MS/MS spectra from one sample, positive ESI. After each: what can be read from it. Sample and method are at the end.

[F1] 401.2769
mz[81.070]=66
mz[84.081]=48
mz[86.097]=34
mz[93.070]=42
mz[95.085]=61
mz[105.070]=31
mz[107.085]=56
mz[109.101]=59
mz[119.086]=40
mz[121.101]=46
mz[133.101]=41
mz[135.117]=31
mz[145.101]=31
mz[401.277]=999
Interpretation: By mass alone: 145.101 C11H13+, 135.117 C10H15+, 119.086 C9H11+, 109.101 C8H13+, 107.085 C8H11+, 105.070 C8H9+, 95.085 C7H11+, 93.070 C7H9+, 86.097 C5H12N+, 84.081 C5H10N+, 81.070 C6H9+. Possible markers: 86.097 (leucine or isoleucine immonium), 84.081 (lysine or pipecolate immonium). Tentative formulas, best first: C24H37N2O3+ 0.46. It comes off at 4.9 min.

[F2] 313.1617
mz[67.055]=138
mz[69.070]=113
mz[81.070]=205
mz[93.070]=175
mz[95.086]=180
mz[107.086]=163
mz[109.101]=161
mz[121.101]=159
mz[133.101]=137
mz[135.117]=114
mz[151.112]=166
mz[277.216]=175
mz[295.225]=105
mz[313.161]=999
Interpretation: Ion formula probably C14H26NaO6+. This spectrum alone may not be enough to confirm it. It comes off at 5.1 min.
Peaks:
- 67.055 C5H7+
- 69.070 C5H9+
- 81.070 C6H9+
- 93.070 C7H9+
- 95.086 C7H11+
- 107.086 C8H11+
- 109.101 C8H13+
- 135.117 C10H15+
- 151.112 C10H15O+
- 313.161 C14H26NaO6+ precursor

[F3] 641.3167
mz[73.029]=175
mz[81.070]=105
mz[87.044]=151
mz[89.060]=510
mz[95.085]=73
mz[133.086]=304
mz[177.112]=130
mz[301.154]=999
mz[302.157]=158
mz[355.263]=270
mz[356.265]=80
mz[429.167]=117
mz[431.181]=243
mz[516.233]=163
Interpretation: By mass alone: 95.085 C7H11+, 89.060 C4H9O2+, 87.044 C4H7O2+, 81.070 C6H9+, 73.029 C3H5O2+. Possible markers: 89.060 (polyethylene glycol unit). It comes off at 4.9 min.

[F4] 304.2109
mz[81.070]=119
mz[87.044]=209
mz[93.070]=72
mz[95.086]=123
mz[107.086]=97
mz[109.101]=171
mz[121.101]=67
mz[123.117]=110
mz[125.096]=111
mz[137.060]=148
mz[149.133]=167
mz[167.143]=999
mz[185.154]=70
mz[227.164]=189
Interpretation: Likely formula C15H26O5 ([M+NH4]+, ion C15H30NO5+). It comes off at 5.0 min.
Peaks:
- 81.070 C6H9+
- 87.044 C4H7O2+
- 93.070 C7H9+
- 95.086 C7H11+
- 107.086 C8H11+
- 109.101 C8H13+
- 123.117 C9H15+
- 125.096 C8H13O+
- 137.060 C8H9O2+
- 149.133 C11H17+
- 167.143 C11H19O+
- 185.154 C11H21O2+
- 227.164 C13H23O3+ loss of C2H7NO2

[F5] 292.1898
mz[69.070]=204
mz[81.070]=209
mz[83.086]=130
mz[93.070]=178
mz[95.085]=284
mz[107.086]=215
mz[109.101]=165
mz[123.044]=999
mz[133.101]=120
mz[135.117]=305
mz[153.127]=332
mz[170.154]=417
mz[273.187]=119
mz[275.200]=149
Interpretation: [M+H]+ of C17H25NO3; best candidate, uncertain: N-[(3,4-dihydroxyphenyl)methyl]-8-methylnon-6-enamide, CC(C)C=CCCCCC(=O)NCc1ccc(O)c(O)c1. A better scan would help confirm this. It comes off at 5.0 min.
Structure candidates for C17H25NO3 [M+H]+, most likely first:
- 51% N-[(3,4-dihydroxyphenyl)methyl]-8-methylnon-6-enamide, CC(C)C=CCCCCC(=O)NCc1ccc(O)c(O)c1
- 49% not listed
Peaks:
- 69.070 C5H9+
- 81.070 C6H9+
- 83.086 C6H11+
- 93.070 C7H9+
- 95.085 C7H11+
- 107.086 C8H11+
- 109.101 C8H13+
- 123.044 C7H7O2+
- 135.117 C10H15+
- 153.127 C10H17O+
- 170.154 C10H20NO+

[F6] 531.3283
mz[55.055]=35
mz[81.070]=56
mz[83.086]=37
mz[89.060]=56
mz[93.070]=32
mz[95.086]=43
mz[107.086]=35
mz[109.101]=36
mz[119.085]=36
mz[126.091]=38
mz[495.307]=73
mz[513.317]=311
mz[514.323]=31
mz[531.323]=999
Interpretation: Neutral losses: H2O to 513.317, 2 H2O to 495.307. By mass alone: 119.085 C9H11+, 109.101 C8H13+, 107.086 C8H11+, 95.086 C7H11+, 93.070 C7H9+, 89.060 C4H9O2+, 83.086 C6H11+, 81.070 C6H9+, 55.055 C4H7+. Possible markers: 89.060 (polyethylene glycol unit). Tentative formulas, best first: C26H47N2O9+ 0.49. It comes off at 5.1 min.

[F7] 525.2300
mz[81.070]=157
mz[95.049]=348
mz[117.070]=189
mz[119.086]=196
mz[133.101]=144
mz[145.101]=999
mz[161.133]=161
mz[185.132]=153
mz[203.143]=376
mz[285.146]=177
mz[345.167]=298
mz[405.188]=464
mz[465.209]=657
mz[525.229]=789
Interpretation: Likely formula C24H38O11 ([M+Na]+, ion C24H38NaO11+). It comes off at 5.1 min.
Peaks:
- 81.070 C6H9+
- 95.049 C6H7O+
- 117.070 C9H9+
- 119.086 C9H11+
- 145.101 C11H13+
- 161.133 C12H17+
- 185.132 C14H17+
- 203.143 C14H19O+
- 285.146 C16H22NaO3+
- 345.167 C18H26NaO5+
- 465.209 C22H34NaO9+ loss of C2H4O2
- 525.229 C24H38NaO11+ precursor

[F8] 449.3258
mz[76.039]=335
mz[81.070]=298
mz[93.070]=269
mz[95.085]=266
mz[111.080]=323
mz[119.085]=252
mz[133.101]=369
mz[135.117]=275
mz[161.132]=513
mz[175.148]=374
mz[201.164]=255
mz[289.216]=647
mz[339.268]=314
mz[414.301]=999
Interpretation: Ion formula probably C27H45O5+. It comes off at 5.0 min.
Peaks:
- 81.070 C6H9+
- 93.070 C7H9+
- 95.085 C7H11+
- 111.080 C7H11O+
- 119.085 C9H11+
- 135.117 C10H15+
- 161.132 C12H17+
- 175.148 C13H19+
- 201.164 C15H21+
- 289.216 C19H29O2+
- 339.268 C24H35O+

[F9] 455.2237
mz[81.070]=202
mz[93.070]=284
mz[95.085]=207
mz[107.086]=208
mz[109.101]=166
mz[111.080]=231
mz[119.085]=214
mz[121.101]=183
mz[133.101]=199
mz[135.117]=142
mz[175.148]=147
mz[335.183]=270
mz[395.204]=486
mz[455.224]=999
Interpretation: Neutral losses: C2H4O2 to 395.204. By mass alone: 135.117 C10H15+, 119.085 C9H11+, 109.101 C8H13+, 107.086 C8H11+, 95.085 C7H11+, 93.070 C7H9+, 81.070 C6H9+. Tentative formulas, best first: C18H35N2O11+ 0.15. It comes off at 4.9 min.

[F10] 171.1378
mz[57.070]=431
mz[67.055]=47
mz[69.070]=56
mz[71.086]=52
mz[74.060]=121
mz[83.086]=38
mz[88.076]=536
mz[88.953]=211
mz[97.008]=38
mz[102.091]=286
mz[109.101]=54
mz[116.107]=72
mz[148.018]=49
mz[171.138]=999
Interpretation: Composition C10H19O2+; not identified further. It comes off at 5.1 min.

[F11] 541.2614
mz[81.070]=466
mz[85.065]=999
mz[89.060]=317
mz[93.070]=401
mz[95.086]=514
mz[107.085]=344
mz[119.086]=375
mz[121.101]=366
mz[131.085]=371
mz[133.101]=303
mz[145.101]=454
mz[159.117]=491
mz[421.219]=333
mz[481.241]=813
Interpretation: Neutral losses: C2H4O2 to 481.241. By mass alone: 159.117 C12H15+, 145.101 C11H13+, 131.085 C10H11+, 119.086 C9H11+, 107.085 C8H11+, 95.086 C7H11+, 93.070 C7H9+, 89.060 C4H9O2+, 81.070 C6H9+. Possible markers: 89.060 (polyethylene glycol unit). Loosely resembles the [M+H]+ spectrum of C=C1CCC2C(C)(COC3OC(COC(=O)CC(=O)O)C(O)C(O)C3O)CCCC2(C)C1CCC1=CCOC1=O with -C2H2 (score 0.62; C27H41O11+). It comes off at 5.0 min.

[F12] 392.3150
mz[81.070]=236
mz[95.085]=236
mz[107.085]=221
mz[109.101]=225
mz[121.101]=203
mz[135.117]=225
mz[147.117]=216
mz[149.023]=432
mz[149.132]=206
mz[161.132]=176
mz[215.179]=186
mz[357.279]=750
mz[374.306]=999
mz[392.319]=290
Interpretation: Tentatively CC(CCC(=O)O)C1CCC2C3C(O)CC4CC(N)CCC4(C)C3CCC12C or a related isomer (C24H41NO3, [M+H]+). It comes off at 4.9 min.
Structure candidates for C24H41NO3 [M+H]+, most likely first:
- 12% CC(CCC(=O)O)C1CCC2C3C(O)CC4CC(N)CCC4(C)C3CCC12C
- 8% CC(CCC(=O)O)C1CCC2C3CCC4CC(N)CCC4(C)C3CC(O)C12C
- 80% not listed
Peaks:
- 81.070 C6H9+
- 95.085 C7H11+
- 107.085 C8H11+
- 109.101 C8H13+
- 135.117 C10H15+
- 147.117 C11H15+
- 149.023 C8H5O3+
- 149.132 C11H17+
- 161.132 C12H17+
- 215.179 C16H23+
- 357.279 C24H37O2+ loss of H2O + NH3
- 374.306 C24H40NO2+ loss of H2O
- 392.319 C24H42NO3+ precursor

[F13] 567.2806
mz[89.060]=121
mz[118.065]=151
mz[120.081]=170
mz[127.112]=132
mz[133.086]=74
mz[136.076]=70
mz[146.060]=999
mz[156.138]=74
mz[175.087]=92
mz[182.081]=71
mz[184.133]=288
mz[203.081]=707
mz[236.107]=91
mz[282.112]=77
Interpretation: Ion formula probably C30H39N4O7+. It comes off at 5.0 min.
Peaks:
- 118.065 C8H8N+
- 120.081 C8H10N+
- 127.112 C8H15O+
- 136.076 C8H10NO+
- 146.060 C9H8NO+
- 156.138 C9H18NO+
- 175.087 C10H11N2O+
- 182.081 C9H12NO3+
- 184.133 C10H18NO2+
- 203.081 C11H11N2O2+
- 236.107 C16H14NO+
- 282.112 C17H16NO3+

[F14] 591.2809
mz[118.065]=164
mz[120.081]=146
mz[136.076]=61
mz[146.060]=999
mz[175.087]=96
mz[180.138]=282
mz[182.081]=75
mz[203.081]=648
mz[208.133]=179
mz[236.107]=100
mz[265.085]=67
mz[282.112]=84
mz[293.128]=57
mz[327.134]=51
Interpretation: Ion formula probably C32H39N4O7+. It comes off at 5.1 min.
Peaks:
- 118.065 C8H8N+
- 120.081 C8H10N+
- 136.076 C8H10NO+
- 146.060 C9H8NO+
- 175.087 C10H11N2O+
- 180.138 C11H18NO+
- 182.081 C9H12NO3+
- 203.081 C11H11N2O2+
- 208.133 C12H18NO2+
- 236.107 C16H14NO+
- 265.085 C17H13O3+
- 282.112 C17H16NO3+
- 293.128 C18H17N2O2+
- 327.134 C18H19N2O4+

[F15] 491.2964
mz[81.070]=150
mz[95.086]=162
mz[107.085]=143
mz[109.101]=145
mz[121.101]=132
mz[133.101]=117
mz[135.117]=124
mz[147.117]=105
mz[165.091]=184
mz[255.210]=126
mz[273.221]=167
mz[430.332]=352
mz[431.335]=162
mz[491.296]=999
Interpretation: Ion formula probably C23H43N2O9+. Another ion of the same compound would help confirm this. It comes off at 5.1 min.
Peaks:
- 81.070 C6H9+
- 95.086 C7H11+
- 107.085 C8H11+
- 109.101 C8H13+
- 135.117 C10H15+
- 147.117 C11H15+
- 165.091 C10H13O2+
- 255.210 C19H27+
- 491.296 C23H43N2O9+ precursor

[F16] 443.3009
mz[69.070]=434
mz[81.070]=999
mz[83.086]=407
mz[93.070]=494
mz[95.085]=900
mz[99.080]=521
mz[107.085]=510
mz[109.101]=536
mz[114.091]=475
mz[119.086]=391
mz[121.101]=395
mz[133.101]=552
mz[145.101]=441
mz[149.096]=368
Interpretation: By mass alone: 149.096 C10H13O+, 145.101 C11H13+, 119.086 C9H11+, 109.101 C8H13+, 107.085 C8H11+, 95.085 C7H11+, 93.070 C7H9+, 83.086 C6H11+, 81.070 C6H9+, 69.070 C5H9+. Tentative formulas, best first: C25H39N4O3+ 0.12. It comes off at 4.8 min.

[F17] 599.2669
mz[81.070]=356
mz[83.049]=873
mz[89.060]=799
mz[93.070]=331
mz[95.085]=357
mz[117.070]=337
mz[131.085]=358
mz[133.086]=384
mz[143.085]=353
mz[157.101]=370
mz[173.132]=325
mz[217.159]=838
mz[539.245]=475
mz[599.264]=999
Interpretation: Ion formula probably C27H44NaO13+. Another ion of the same compound would help confirm this. It comes off at 4.9 min.
Peaks:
- 81.070 C6H9+
- 83.049 C5H7O+
- 89.060 C4H9O2+
- 93.070 C7H9+
- 95.085 C7H11+
- 117.070 C9H9+
- 131.085 C10H11+
- 143.085 C11H11+
- 157.101 C12H13+
- 173.132 C13H17+
- 217.159 C15H21O+
- 539.245 C25H40NaO11+ loss of C2H4O2
- 599.264 C27H44NaO13+ precursor

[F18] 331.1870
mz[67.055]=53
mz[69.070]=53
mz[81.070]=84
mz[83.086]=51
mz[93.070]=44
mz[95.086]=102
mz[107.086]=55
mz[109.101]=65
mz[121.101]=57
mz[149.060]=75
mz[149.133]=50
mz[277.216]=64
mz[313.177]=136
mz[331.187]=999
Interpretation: Neutral losses: H2O to 313.177. Tentative formulas, best first: C15H27N2O6+ 0.73. If right, neutral C15H26N2O6, [M+H]+. If C15H27N2O6+: main product ions: 313.177 C15H25N2O5+, 149.133 C11H17+, 149.060 C9H9O2+, 109.101 C8H13+, 107.086 C8H11+, 95.086 C7H11+, 93.070 C7H9+, 83.086 C6H11+, 81.070 C6H9+, 69.070 C5H9+, 67.055 C5H7+. It comes off at 4.9 min.

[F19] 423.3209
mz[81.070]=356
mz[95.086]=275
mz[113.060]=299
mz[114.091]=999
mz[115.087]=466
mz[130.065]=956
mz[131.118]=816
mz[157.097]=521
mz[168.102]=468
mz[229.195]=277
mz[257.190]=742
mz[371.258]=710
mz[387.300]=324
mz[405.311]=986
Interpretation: Ion formula probably C24H43N2O4+. A better scan would help confirm this. It comes off at 4.9 min.
Peaks:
- 81.070 C6H9+
- 95.086 C7H11+
- 113.060 C6H9O2+
- 114.091 C6H12NO+
- 115.087 C5H11N2O+
- 130.065 C9H8N+
- 131.118 C6H15N2O+
- 157.097 C7H13N2O2+
- 168.102 C9H14NO2+
- 229.195 C17H25+
- 387.300 C24H39N2O2+ loss of 2 H2O
- 405.311 C24H41N2O3+ loss of H2O

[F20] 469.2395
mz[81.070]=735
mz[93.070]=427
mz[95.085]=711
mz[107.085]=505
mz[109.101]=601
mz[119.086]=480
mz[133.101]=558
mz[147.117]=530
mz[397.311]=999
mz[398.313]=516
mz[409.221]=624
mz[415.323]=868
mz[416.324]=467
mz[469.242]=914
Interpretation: By mass alone: 147.117 C11H15+, 119.086 C9H11+, 109.101 C8H13+, 107.085 C8H11+, 95.085 C7H11+, 93.070 C7H9+, 81.070 C6H9+. It comes off at 5.0 min.

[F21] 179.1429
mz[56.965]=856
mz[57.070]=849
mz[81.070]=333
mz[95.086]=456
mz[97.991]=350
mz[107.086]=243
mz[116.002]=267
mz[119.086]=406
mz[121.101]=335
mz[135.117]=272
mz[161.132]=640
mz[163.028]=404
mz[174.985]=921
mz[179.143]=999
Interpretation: Likely formula C12H18O ([M+H]+, ion C12H19O+). It comes off at 5.0 min.
Peaks:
- 57.070 C4H9+
- 81.070 C6H9+ loss of C6H10O
- 95.086 C7H11+ loss of C5H8O
- 107.086 C8H11+ loss of C4H8O
- 119.086 C9H11+ loss of C3H8O
- 135.117 C10H15+ loss of C2H4O
- 161.132 C12H17+ loss of H2O
- 179.143 C12H19O+ precursor

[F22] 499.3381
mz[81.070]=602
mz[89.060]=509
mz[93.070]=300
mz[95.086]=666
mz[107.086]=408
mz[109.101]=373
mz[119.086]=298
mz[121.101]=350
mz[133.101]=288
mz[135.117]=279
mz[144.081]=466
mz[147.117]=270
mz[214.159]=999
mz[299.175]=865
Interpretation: By mass alone: 147.117 C11H15+, 144.081 C10H10N+, 135.117 C10H15+, 119.086 C9H11+, 109.101 C8H13+, 107.086 C8H11+, 95.086 C7H11+, 93.070 C7H9+, 89.060 C4H9O2+, 81.070 C6H9+. Possible markers: 89.060 (polyethylene glycol unit). Tentative formulas, best first: C26H47N2O7+ 0.21. It comes off at 5.1 min.

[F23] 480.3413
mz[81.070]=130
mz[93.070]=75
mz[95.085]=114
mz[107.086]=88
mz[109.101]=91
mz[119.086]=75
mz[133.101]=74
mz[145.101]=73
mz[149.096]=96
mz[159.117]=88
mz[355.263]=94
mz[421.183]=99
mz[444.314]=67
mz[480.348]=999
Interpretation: By mass alone: 159.117 C12H15+, 149.096 C10H13O+, 145.101 C11H13+, 119.086 C9H11+, 109.101 C8H13+, 107.086 C8H11+, 95.085 C7H11+, 93.070 C7H9+, 81.070 C6H9+. It comes off at 5.0 min.

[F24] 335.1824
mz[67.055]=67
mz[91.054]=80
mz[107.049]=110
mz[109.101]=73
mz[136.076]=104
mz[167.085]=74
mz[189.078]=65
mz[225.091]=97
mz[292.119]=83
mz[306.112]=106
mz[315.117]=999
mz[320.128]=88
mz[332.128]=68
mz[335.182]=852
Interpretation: Ion formula probably C17H28NaO5+. Another ion of the same compound would help confirm this. It comes off at 5.0 min.

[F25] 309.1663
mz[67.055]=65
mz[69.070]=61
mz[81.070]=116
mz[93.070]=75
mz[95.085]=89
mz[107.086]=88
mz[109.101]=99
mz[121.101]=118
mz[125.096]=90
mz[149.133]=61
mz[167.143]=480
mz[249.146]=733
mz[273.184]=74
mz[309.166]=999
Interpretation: Ion formula probably C15H26NaO5+. A better scan would help confirm this. It comes off at 5.0 min.
Peaks:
- 67.055 C5H7+
- 69.070 C5H9+
- 81.070 C6H9+
- 93.070 C7H9+
- 95.085 C7H11+
- 107.086 C8H11+
- 109.101 C8H13+
- 125.096 C8H13O+
- 149.133 C11H17+
- 167.143 C11H19O+
- 249.146 C13H22NaO3+ loss of C2H4O2
- 309.166 C15H26NaO5+ precursor

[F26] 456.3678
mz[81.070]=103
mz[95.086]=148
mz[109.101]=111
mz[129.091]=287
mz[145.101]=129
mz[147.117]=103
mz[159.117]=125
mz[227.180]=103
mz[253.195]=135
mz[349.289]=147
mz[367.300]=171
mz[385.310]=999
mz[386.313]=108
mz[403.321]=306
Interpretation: Tentatively CC(O)C(O)CCC(C)C1CCC2C3C(O)CC4CC(O)CCC4(C)C3CC(O)C12C or a related isomer (C26H46O5, [M+NH4]+). It comes off at 4.8 min.
Structure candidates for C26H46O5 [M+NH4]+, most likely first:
- 22% CC(O)C(O)CCC(C)C1CCC2C3C(O)CC4CC(O)CCC4(C)C3CC(O)C12C
- 13% CC(CCC(O)CCO)C1CCC2C3C(O)CC4CC(O)CCC4(C)C3CC(O)C12C
- 65% not listed
Peaks:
- 81.070 C6H9+
- 95.086 C7H11+
- 109.101 C8H13+
- 129.091 C7H13O2+
- 145.101 C11H13+
- 147.117 C11H15+
- 159.117 C12H15+
- 227.180 C17H23+
- 367.300 C26H39O+ loss of H11NO4
- 385.310 C26H41O2+ loss of H9NO3
- 403.321 C26H43O3+ loss of 2 H2O + NH3

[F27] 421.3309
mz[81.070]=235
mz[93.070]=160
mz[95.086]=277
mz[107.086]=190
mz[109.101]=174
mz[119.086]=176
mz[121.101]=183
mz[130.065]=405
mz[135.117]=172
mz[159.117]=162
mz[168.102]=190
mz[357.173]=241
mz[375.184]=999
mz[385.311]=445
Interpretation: Ion formula probably C26H45O4+. It comes off at 4.9 min.
Structure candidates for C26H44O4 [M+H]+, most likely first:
- 5% CC(CC(C)C1CCC2C3C(O)C(C)C4CC(O)CCC4(C)C3CCC12C)C(=O)O
- 4% Obeticholic acid, CCC1C(O)C2C3CCC(C(C)CCC(=O)O)C3(C)CCC2C2(C)CCC(O)CC12
- 4% Dihomodeoxycholic acid, CC(CCCCC(=O)O)C1CCC2C3CCC4CC(O)CCC4(C)C3CC(O)C12C
- 4% CC(CCCC(C)(C)O)C1CCC2C(=CC=C3CC(O)C(O)C(O)C3)CCCC21C
- 83% not listed
Peaks:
- 81.070 C6H9+
- 93.070 C7H9+
- 95.086 C7H11+
- 107.086 C8H11+
- 109.101 C8H13+
- 119.086 C9H11+
- 135.117 C10H15+
- 159.117 C12H15+
- 385.311 C26H41O2+ loss of 2 H2O

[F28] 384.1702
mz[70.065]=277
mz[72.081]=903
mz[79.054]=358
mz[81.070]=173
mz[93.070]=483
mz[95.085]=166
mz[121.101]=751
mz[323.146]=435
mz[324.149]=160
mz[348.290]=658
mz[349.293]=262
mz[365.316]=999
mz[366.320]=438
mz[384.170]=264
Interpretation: By mass alone: 95.085 C7H11+, 93.070 C7H9+, 81.070 C6H9+, 79.054 C6H7+, 72.081 C4H10N+, 70.065 C4H8N+. Possible markers: 70.065 (proline immonium). It comes off at 4.9 min.

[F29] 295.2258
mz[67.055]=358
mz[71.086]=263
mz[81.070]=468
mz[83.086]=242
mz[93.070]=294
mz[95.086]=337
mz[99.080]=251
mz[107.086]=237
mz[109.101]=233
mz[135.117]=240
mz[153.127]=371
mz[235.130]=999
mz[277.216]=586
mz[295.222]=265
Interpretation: Composition C18H31O3+; not identified further. It comes off at 5.0 min.
Peaks:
- 67.055 C5H7+
- 71.086 C5H11+
- 81.070 C6H9+
- 83.086 C6H11+
- 93.070 C7H9+
- 95.086 C7H11+
- 99.080 C6H11O+
- 107.086 C8H11+
- 109.101 C8H13+
- 135.117 C10H15+
- 153.127 C10H17O+
- 277.216 C18H29O2+ loss of H2O

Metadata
Organism: Homo sapiens
MS platform: Q Exactive
Study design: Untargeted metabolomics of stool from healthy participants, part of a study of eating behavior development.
Material: stool
Clinical group: healthy
Method: C18 RP-UHPLC, Q Exactive, positive mode
Extract: ethanol-water (9:1)
Project: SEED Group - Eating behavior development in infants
Keywords: Metabolomics
MassIVE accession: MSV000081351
